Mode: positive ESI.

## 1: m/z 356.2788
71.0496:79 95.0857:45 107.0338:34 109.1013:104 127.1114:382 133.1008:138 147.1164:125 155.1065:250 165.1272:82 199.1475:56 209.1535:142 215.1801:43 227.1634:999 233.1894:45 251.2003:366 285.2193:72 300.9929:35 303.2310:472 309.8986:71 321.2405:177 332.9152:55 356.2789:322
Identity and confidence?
Ion C20H38NO4+, likely [M+NH4]+ of C20H34O4; structure open. Confidence 0.78. RT = 12.4 min.
Assigned peaks: 71.0496: C4H7O+; 95.0857: C7H11+; 109.1013: C8H13+; 127.1114: C8H15O+; 133.1008: C10H13+; 147.1164: C11H15+; 155.1065: C9H15O2+; 165.1272: C11H17O+; 209.1535: C13H21O2+; 227.1634: C13H23O3+; 251.2003: C16H27O2+; 303.2310: C20H31O2+; 356.2789: C20H38NO4+ precursor

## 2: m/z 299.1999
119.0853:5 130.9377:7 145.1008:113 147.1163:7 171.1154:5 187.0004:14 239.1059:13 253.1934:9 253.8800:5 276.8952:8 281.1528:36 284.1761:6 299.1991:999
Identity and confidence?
Ion formula C20H27O2+; adduct and structure open. This scan alone may not settle the call. Confidence 0.98. RT = 12.6 min.
Assigned peaks: 119.0853: C9H11+; 145.1008: C11H13+; 147.1163: C11H15+; 299.1991: C20H27O2+ precursor
Ranked candidates: CC(C)(O)c1ccc2c(c1)CCC1C(C)(C(=O)O)CCCC21C as [M+H-H2O]+ 0.30; CC(C)c1ccc2c(c1)C(O)CC1C(C)(C(=O)O)CCCC21C as [M+H-H2O]+ 0.06; C=CCc1ccc2c(c1)CCC1C(C)(C(=O)O)CCCC21C as [M+H]+ 0.04; C=C(C)c1ccc2c(c1)CCC1C(C)(C(=O)O)CCCC21C as [M+H]+ 0.03; other 0.57

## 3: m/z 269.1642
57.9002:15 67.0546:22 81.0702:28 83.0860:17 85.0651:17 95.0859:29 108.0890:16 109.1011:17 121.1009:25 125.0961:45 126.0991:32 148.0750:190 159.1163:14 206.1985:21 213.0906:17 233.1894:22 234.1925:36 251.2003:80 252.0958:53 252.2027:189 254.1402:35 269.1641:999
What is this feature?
[M+H]+ of C17H20N2O; best candidate, uncertain: Michler`s ketone, CN(C)c1ccc(C(=O)c2ccc(N(C)C)cc2)cc1. RT = 13.5 min

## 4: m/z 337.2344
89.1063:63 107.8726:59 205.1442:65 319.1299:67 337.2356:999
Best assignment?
Ion formula C18H34NaO4+; adduct and structure open. This ion alone may not settle the call. RT = 13.6 min

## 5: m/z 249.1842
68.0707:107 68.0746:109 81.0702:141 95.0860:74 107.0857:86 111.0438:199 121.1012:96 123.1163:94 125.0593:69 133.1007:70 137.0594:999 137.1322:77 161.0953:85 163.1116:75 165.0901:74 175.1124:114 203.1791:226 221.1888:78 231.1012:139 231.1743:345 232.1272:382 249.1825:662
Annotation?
Losses from the precursor: H2O to 231.1743, CH2O2 to 203.1791. Fragments with one fitting formula: 163.1116 C11H15O+, 137.1322 C10H17+, 133.1007 C10H13+, 125.0593 C7H9O2+, 123.1163 C9H15+, 121.1012 C9H13+, 111.0438 C6H7O2+, 107.0857 C8H11+, 81.0702 C6H9+. RT = 13.9 min

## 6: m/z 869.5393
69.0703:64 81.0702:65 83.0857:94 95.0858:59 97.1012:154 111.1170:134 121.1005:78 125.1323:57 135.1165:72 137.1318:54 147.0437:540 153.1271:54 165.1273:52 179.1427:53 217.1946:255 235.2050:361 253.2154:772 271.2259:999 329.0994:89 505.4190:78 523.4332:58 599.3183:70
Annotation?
Tentative composition C50H77O12+. Confidence 0.70. RT = 14.0 min.
Assigned peaks: 69.0703: C5H9+; 81.0702: C6H9+; 83.0857: C6H11+; 95.0858: C7H11+; 97.1012: C7H13+; 111.1170: C8H15+; 121.1005: C9H13+; 125.1323: C9H17+; 135.1165: C10H15+; 137.1318: C10H17+; 147.0437: C9H7O2+; 153.1271: C10H17O+; 165.1273: C11H17O+; 179.1427: C12H19O+; 217.1946: C16H25+; 235.2050: C16H27O+; 253.2154: C16H29O2+; 271.2259: C16H31O3+

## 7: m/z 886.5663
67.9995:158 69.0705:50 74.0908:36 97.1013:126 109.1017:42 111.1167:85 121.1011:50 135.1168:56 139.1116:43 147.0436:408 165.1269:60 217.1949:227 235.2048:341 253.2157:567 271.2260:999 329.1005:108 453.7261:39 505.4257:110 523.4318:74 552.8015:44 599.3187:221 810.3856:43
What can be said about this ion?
Fragments with one fitting formula: 165.1269 C11H17O+, 135.1168 C10H15+, 121.1011 C9H13+, 111.1167 C8H15+, 97.1013 C7H13+. RT = 14.1 min

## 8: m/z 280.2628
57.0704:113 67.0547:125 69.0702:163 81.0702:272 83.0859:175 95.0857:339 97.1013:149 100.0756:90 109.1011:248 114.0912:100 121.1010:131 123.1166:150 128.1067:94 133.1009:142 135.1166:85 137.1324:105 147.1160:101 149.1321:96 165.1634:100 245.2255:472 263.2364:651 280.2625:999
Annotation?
Tentatively the lipid FA 18:2 amide (C18H33NO, [M+H]+). Confidence 0.69. RT = 14.1 min.
Assigned peaks: 57.0704: C4H9+; 67.0547: C5H7+; 69.0702: C5H9+; 81.0702: C6H9+; 83.0859: C6H11+; 95.0857: C7H11+; 97.1013: C7H13+; 100.0756: C5H10NO+; 109.1011: C8H13+; 114.0912: C6H12NO+; 121.1010: C9H13+; 123.1166: C9H15+; 128.1067: C7H14NO+; 133.1009: C10H13+; 135.1166: C10H15+; 137.1324: C10H17+; 147.1160: C11H15+; 149.1321: C11H17+; 165.1634: C12H21+; 245.2255: C18H29+; 263.2364: C18H31O+; 280.2625: C18H34NO+ precursor

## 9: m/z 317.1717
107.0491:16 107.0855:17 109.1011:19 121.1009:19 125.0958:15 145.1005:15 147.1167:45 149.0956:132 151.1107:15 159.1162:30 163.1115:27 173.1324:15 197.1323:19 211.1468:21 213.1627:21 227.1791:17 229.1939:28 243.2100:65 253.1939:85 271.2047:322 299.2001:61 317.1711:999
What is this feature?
Ion formula C17H26NaO4+; adduct and structure open. This ion alone may not settle the call. RT = 14.2 min

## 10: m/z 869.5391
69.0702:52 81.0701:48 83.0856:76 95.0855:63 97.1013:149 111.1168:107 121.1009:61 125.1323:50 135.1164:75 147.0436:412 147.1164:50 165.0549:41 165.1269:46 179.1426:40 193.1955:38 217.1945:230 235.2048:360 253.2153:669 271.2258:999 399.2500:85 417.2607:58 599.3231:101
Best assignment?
Tentative composition C50H77O12+. Confidence 0.70. RT = 14.4 min.
Assigned peaks: 69.0702: C5H9+; 81.0701: C6H9+; 83.0856: C6H11+; 95.0855: C7H11+; 97.1013: C7H13+; 111.1168: C8H15+; 121.1009: C9H13+; 125.1323: C9H17+; 135.1164: C10H15+; 147.0436: C9H7O2+; 147.1164: C11H15+; 165.0549: C9H9O3+; 165.1269: C11H17O+; 217.1945: C16H25+; 235.2048: C16H27O+; 253.2153: C16H29O2+; 271.2258: C16H31O3+

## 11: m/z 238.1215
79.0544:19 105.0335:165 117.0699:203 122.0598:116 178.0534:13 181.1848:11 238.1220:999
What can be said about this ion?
[M+H]+ of C16H15NO; best candidate, uncertain: N-(2,3-dihydro-1H-inden-2-yl)benzamide, O=C(NC1Cc2ccccc2C1)c1ccccc1. Confidence 0.68. RT = 14.6 min.
Assigned peaks: 79.0544: C6H7+; 105.0335: C7H5O+; 117.0699: C9H9+; 122.0598: C7H8NO+; 238.1220: C16H16NO+ precursor
Ranked candidates for C16H15NO [M+H]+: N-(2,3-dihydro-1H-inden-2-yl)benzamide, O=C(NC1Cc2ccccc2C1)c1ccccc1 0.68; other 0.32

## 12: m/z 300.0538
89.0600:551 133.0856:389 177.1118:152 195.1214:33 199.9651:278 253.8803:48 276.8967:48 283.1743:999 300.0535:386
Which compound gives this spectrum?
Fragments with one fitting formula: 89.0600 C4H9O2+. Often a marker: 89.0600 (polyethylene glycol unit); isomers are possible. RT = 14.6 min

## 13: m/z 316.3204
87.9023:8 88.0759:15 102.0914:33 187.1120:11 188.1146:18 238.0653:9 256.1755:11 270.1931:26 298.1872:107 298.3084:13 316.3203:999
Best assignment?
Tentative composition C19H42NO2+. RT = 14.6 min

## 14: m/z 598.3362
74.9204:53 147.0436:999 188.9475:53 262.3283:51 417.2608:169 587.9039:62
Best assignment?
Tentative composition C34H48NO8+. Confidence 0.83. RT = 15.8 min.
Assigned peaks: 147.0436: C9H7O2+

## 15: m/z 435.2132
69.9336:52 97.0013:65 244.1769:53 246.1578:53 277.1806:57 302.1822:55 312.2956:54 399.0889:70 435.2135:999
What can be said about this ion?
Tentative composition C22H36KO6+. This ion alone may not settle the call. RT = 16.1 min

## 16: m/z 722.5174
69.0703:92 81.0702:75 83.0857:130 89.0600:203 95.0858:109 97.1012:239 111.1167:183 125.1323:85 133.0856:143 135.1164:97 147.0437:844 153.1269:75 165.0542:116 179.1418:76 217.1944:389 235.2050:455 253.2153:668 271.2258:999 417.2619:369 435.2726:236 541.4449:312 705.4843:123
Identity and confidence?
Fragments with one fitting formula: 153.1269 C10H17O+, 135.1164 C10H15+, 133.0856 C6H13O3+, 125.1323 C9H17+, 111.1167 C8H15+, 97.1012 C7H13+, 95.0858 C7H11+, 89.0600 C4H9O2+, 83.0857 C6H11+, 81.0702 C6H9+. Often a marker: 89.0600 (polyethylene glycol unit); isomers are possible. RT = 16.8 min

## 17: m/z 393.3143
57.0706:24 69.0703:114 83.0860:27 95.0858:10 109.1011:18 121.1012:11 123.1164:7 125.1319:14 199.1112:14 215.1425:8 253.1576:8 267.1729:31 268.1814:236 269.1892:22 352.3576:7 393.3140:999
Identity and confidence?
Ion C28H41O+, likely [M+H]+ of C28H40O; structure open. Class: Steroids and steroid derivatives. Confidence 0.70. RT = 17.2 min.
Assigned peaks: 57.0706: C4H9+; 69.0703: C5H9+; 83.0860: C6H11+; 95.0858: C7H11+; 109.1011: C8H13+; 121.1012: C9H13+; 125.1319: C9H17+; 199.1112: C14H15O+; 268.1814: C19H24O+•; 269.1892: C19H25O+; 393.3140: C28H41O+ precursor
Ranked candidates for C28H40O [M+H]+: CC(C)C(C)C=CC(C)C1CC=C2C3=C(CCC21C)C1(C)CCC(=O)C=C1CC3 (in silico) 0.10; other 0.90

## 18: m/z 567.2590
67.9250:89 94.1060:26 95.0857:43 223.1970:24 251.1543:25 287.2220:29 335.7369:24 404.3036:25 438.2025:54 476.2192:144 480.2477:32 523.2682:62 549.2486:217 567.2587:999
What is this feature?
Ion C33H35N4O5+, likely [M+H]+ of C33H34N4O5; structure open. Class: Tetrapyrroles and derivatives. This scan alone may not settle the call. Confidence 0.84. RT = 17.3 min.
Assigned peaks: 95.0857: C7H11+; 251.1543: C17H19N2+; 438.2025: C24H28N3O5+; 476.2192: C30H28N4O2+•; 523.2682: C32H35N4O3+; 549.2486: C33H33N4O4+; 567.2587: C33H35N4O5+ precursor

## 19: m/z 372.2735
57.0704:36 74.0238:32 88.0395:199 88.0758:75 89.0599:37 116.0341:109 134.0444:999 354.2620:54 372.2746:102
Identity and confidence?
Tentatively 2-(hexadecanoylamino)butanedioic acid, CCCCCCCCCCCCCCCC(=O)NC(CC(=O)O)C(=O)O or a related isomer (C20H37NO5, [M+H]+). Class: Carboxylic acids and derivatives. Confidence 0.63. RT = 17.3 min.
Assigned peaks: 88.0395: C3H6NO2+; 88.0758: C4H10NO+; 116.0341: C4H6NO3+; 134.0444: C4H8NO4+; 372.2746: C20H38NO5+ precursor
Ranked candidates for C20H37NO5 [M+H]+: 2-(hexadecanoylamino)butanedioic acid, CCCCCCCCCCCCCCCC(=O)NC(CC(=O)O)C(=O)O 0.63; other 0.37

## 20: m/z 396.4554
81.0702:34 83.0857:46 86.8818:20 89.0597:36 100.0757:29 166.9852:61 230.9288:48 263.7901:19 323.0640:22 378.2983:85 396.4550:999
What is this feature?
Fragments with one fitting formula: 100.0757 C5H10NO+, 89.0597 C4H9O2+, 83.0857 C6H11+, 81.0702 C6H9+. Often a marker: 89.0597 (polyethylene glycol unit); isomers are possible. RT = 17.9 min

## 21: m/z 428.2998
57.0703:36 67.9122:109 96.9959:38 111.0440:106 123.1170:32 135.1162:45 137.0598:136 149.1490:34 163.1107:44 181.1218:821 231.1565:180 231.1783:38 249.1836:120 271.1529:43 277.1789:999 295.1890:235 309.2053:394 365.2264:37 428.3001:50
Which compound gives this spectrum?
Ion C23H42NO6+, likely [M+NH4]+ of C23H38O6; structure open. Confidence 0.82. RT = 18.0 min.
Assigned peaks: 111.0440: C6H7O2+; 135.1162: C10H15+; 137.0598: C8H9O2+; 163.1107: C11H15O+; 181.1218: C11H17O2+; 249.1836: C16H25O2+; 271.1529: C14H23O5+; 309.2053: C18H29O4+; 428.3001: C23H42NO6+ precursor

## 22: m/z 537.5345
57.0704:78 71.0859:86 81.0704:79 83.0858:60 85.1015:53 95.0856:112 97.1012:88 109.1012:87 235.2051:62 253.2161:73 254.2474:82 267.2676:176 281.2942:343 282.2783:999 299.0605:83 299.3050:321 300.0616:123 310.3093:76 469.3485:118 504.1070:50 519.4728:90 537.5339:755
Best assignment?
Ion C34H69N2O2+, likely [M+H]+ of C34H68N2O2; structure open. The call may need more than this one scan. Confidence 0.70. RT = 18.5 min.
Assigned peaks: 57.0704: C4H9+; 71.0859: C5H11+; 81.0704: C6H9+; 83.0858: C6H11+; 85.1015: C6H13+; 95.0856: C7H11+; 97.1012: C7H13+; 109.1012: C8H13+; 235.2051: C16H27O+; 253.2161: C16H29O2+; 254.2474: C16H32NO+; 267.2676: C18H35O+; 281.2942: C18H37N2+; 282.2783: C18H36NO+; 299.3050: C18H39N2O+; 310.3093: C20H40NO+; 537.5339: C34H69N2O2+ precursor
Ranked candidates for C34H68N2O2 [M+H]+: N-[2-(hexadecanoylamino)ethyl]hexadecanamide, CCCCCCCCCCCCCCCC(=O)NCCNC(=O)CCCCCCCCCCCCCCC 0.48; other 0.52

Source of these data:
Species: Solanum asperum
MS platform: Q Exactive Plus
Study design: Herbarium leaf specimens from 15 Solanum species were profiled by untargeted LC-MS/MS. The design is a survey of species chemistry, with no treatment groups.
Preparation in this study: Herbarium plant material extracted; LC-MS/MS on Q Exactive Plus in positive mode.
Sample metadata: material: herbarium plant specimen; method: positive mode, Q Exactive Plus
Project: RFA Herbarium Solanum samples 2018
Tags: Solanum, Herbarium
